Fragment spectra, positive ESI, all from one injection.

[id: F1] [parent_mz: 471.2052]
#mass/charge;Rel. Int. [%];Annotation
261.1122;100;
309.1508;51;C20H21O3+ (C4H11NaO5 lost)
233.0793;40;
262.1132;15;
162.0711;12;
310.1529;11;
235.0787;10;C7H16NaO7+
267.1050;8;
277.1278;8;
234.0795;7;
255.1027;7;
229.0893;6;
107.0512;6;C7H7O+
161.0615;6;C10H9O2+
163.0773;5;
249.1251;5;
147.0520;4;
151.0764;4;C9H11O2+
133.0654;4;
273.1015;4;
236.0859;4;
259.0900;4;
185.0999;4;
147.0833;3;
158.1045;3;
262.0857;3;
267.0639;3;
137.0568;3;
$$$$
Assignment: Tentative composition C24H32NaO8+. A better scan would help confirm this. Retention 4.4 min.

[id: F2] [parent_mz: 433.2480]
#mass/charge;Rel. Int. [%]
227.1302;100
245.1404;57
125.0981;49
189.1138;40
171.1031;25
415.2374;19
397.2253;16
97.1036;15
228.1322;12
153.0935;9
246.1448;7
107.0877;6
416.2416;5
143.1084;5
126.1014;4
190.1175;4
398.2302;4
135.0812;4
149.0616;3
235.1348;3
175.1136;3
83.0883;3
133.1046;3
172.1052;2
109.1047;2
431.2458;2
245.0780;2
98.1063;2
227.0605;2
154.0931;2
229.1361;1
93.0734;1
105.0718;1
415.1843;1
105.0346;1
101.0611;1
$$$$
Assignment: Likely magnesium adduct ion: MgC18H39N3O5S+. Retention 4.8 min.

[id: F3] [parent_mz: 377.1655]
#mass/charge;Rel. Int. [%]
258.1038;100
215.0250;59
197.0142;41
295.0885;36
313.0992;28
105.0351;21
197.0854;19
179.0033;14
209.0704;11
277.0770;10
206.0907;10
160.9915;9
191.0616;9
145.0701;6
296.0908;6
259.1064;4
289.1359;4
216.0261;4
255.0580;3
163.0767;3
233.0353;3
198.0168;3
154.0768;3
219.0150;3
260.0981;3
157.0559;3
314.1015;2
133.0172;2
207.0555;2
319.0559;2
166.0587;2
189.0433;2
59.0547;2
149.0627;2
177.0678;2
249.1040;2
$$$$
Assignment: Tentative formulas, best first: C18H25N4O3S+ (score 0.17, explains 97%). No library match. Retention 4.6 min.

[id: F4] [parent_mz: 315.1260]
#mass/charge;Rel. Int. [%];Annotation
149.0610;100;C9H9O2+ (C9H10O3 lost)
105.0350;28;C7H5O+
212.2035;14;
150.0657;6;
106.0381;3;
155.1467;2;
151.0659;1;
95.0888;1;
$$$$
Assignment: [M+H]+ of C18H18O5; probably Diethylene glycol dibenzoate, O=C(OCCOCCOC(=O)c1ccccc1)c1ccccc1 or a near isomer. Retention 4.5 min.
Structure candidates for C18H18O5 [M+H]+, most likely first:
Diethylene glycol dibenzoate, O=C(OCCOCCOC(=O)c1ccccc1)c1ccccc1 0.48
not listed 0.52

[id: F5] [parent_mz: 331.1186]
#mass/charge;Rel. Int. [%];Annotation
149.0614;100;C9H9O2+ (C7H11NaO4 lost)
105.0350;33;C7H5O+
331.1188;12;C16H20NaO6+ (precursor)
150.0646;11;
106.0384;3;
215.0247;2;
177.0935;2;
149.0234;2;
$$$$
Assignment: Ion C16H20NaO6+, likely [M+Na]+ of C16H20O6; structure open. Retention 4.8 min.
Structure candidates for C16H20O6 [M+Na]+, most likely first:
2-[2-(2-prop-2-enoyloxyethoxy)ethoxy]ethyl benzoate, C=CC(=O)OCCOCCOCCOC(=O)c1ccccc1 0.09
CCOC(=O)CC1(C2(c3ccccc3)OCCO2)OCCO1 0.08
not listed 0.83

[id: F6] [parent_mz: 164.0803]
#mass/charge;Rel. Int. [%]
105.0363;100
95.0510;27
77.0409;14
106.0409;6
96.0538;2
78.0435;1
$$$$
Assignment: Tentative composition C10H11O2+. The selected precursor is its M+1 isotope peak. Retention 4.5 min.

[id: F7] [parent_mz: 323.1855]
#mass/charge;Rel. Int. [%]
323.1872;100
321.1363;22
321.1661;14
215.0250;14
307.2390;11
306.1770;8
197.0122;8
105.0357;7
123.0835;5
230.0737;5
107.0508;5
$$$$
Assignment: The ion is C16H28NaO5+. A better scan would help confirm this. Retention 4.1 min.

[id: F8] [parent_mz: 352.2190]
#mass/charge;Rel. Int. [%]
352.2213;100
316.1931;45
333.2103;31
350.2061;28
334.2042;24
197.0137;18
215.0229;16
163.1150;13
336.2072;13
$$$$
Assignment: Tentative composition C16H31N3NaO4+. The call may need more than this one scan. Retention 4.4 min.

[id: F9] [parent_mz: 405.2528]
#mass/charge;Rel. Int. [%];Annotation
125.0977;100;C8H13O+
189.1133;56;C9H17O4+
217.1454;55;C11H21O4+ (C9H16O4 lost)
227.1305;48;C12H19O4+ (C8H18O4 lost)
245.1417;48;C12H21O5+ (C8H16O3 lost)
97.1025;47;C7H13+
387.2449;36;
107.0870;30;C8H11+
171.1038;28;C9H15O3+
83.0871;14;C6H11+
143.1076;12;C8H15O2+
153.0900;12;C9H13O2+
135.0831;11;
369.2265;10;C20H33O6+ (2 H2O lost)
295.1945;10;
246.1432;10;
403.2091;8;
81.0734;8;
388.2511;8;
126.1027;7;
190.1142;5;
218.1545;5;
109.1059;5;
131.0870;5;C10H11+
160.9944;5;
154.0965;5;
105.0295;4;
228.1349;4;
227.0927;4;
215.0245;4;
217.0841;4;C13H13O3+ (C7H24O5 lost)
247.0878;4;
125.0579;4;
$$$$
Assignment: Tentative composition C20H37O8+. Retention 4.7 min.

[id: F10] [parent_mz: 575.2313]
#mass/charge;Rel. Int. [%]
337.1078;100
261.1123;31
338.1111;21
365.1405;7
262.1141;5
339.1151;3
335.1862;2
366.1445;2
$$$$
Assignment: Ion C31H36NaO9+, likely [M+Na]+ of C31H36O9; structure open. A better scan would help confirm this. Retention 4.4 min.

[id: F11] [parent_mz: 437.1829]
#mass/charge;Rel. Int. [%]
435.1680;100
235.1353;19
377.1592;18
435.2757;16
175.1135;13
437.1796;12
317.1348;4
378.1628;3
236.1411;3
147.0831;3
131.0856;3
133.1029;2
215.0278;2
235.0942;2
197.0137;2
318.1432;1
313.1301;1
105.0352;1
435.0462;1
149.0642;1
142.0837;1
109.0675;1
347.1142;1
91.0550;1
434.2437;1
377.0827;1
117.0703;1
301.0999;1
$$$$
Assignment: Tentative composition C20H30NaO9+. A better scan would help confirm this. Much of the strong signal is not assigned to this ion. Retention 4.8 min.

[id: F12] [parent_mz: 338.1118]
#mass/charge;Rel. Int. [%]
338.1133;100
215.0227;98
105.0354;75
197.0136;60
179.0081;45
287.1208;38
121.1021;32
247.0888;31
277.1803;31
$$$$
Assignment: Tentative composition C18H18NaO5+. The selected precursor is its M+1 isotope peak. Retention 4.7 min.

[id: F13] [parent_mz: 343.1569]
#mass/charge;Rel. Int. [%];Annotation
105.0349;100;C7H5O+
163.0760;82;C10H11O2+ (C10H12O3 lost)
164.0806;11;
123.0760;6;
149.0623;6;
215.0239;6;
199.0647;5;
153.0948;5;
119.0860;5;C9H11+
181.0308;5;
285.0677;5;
$$$$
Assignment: [M+H]+ of C20H22O5; best candidate, uncertain: Di(propylene glycol) dibenzoate, CC(COCC(C)OC(=O)c1ccccc1)OC(=O)c1ccccc1. Class: Benzene and substituted derivatives. Retention 4.1 min.
Structure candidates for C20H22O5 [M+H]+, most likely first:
Di(propylene glycol) dibenzoate, CC(COCC(C)OC(=O)c1ccccc1)OC(=O)c1ccccc1 0.59
2-(2-benzoyloxypropoxy)propyl benzoate, CC(COC(=O)c1ccccc1)OCC(C)OC(=O)c1ccccc1 0.11
3-(3-benzoyloxypropoxy)propyl benzoate, O=C(OCCCOCCCOC(=O)c1ccccc1)c1ccccc1 0.10
2-(1-benzoyloxypropan-2-yloxy)propyl benzoate, CC(COC(=O)c1ccccc1)OC(C)COC(=O)c1ccccc1 0.09
not listed 0.11

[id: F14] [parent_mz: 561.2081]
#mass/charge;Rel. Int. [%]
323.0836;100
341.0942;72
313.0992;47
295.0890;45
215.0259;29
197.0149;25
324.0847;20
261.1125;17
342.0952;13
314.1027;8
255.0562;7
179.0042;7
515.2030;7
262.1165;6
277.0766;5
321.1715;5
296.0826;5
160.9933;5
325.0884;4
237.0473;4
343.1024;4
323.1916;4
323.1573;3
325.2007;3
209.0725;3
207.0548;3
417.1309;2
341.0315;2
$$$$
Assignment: Tentative formulas, best first: C27H33N2O11+ (score 0.36, explains 100%). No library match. Retention 4.6 min.

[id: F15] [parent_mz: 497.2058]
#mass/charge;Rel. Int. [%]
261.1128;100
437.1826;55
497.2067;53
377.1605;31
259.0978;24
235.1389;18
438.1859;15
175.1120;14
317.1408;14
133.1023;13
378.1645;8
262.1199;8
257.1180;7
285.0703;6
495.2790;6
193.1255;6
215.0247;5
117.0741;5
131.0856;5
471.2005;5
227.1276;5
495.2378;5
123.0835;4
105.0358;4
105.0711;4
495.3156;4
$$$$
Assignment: Precursor loses C2H4O2 to 437.1826, C6H12O6 to 317.1408. No formula scored well. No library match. Retention 4.9 min.

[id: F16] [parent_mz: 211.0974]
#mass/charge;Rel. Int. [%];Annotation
105.0348;100;C7H5O+ benzoyl
149.0611;61;C9H9O2+ (C2H6O2 lost)
106.0371;10;
95.0510;8;C6H7O+ (C5H8O3 lost)
150.0647;4;
77.0404;4;
91.0559;3;
$$$$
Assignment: [M+H]+ of C11H14O4, probably 2-(2-Hydroxyethoxy)ethyl benzoate, O=C(OCCOCCO)c1ccccc1. Class: Benzene and substituted derivatives. Retention 4.0 min.
Structure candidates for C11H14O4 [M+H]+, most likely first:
2-(2-Hydroxyethoxy)ethyl benzoate, O=C(OCCOCCO)c1ccccc1 0.75
not listed 0.25

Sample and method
Organism or sample type: Homo sapiens
Acquired on: maXis
Study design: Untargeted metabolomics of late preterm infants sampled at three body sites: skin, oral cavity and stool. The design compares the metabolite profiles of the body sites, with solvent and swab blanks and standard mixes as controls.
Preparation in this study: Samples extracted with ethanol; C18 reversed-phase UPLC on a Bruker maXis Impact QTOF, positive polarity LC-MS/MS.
Material: skin swab
Method: C18 RP-UPLC maXis Impact positive mode
Clinical group: healthy late preterm infant
